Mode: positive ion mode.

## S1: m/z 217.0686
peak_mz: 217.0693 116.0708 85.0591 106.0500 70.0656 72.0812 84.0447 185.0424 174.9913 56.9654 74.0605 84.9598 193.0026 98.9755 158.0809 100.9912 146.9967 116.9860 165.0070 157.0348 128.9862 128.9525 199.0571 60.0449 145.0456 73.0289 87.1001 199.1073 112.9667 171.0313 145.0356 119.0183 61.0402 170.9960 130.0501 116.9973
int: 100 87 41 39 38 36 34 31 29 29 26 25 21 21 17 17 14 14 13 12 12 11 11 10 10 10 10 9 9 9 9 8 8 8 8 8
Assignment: Losses from the precursor: H2O to 199.0571, CH4O to 185.0424. Fragments with one fitting formula: 106.0500 C3H8NO3+, 84.0447 C4H6NO+, 74.0605 C3H8NO+, 73.0289 C3H5O2+, 70.0656 C4H8N+, 60.0449 C2H6NO+. Observed at 0.3 min.

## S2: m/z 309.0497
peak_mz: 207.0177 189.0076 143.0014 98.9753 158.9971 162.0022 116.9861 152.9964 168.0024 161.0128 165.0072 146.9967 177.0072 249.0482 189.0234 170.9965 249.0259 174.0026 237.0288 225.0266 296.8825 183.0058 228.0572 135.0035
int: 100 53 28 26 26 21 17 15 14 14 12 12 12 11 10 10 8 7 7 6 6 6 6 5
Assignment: Reads as metal adduct ion. Estimated probability 0.85. Observed at 0.3 min.

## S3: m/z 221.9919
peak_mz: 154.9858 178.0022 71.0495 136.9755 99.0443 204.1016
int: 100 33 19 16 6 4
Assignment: Losses from the precursor: CO2 to 178.0022. Observed at 0.5 min.

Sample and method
Sample origin: Homo sapiens
Mass spectrometer: Q Exactive
Run details: material: skin swab
Project: Pharm vs Control Skin study
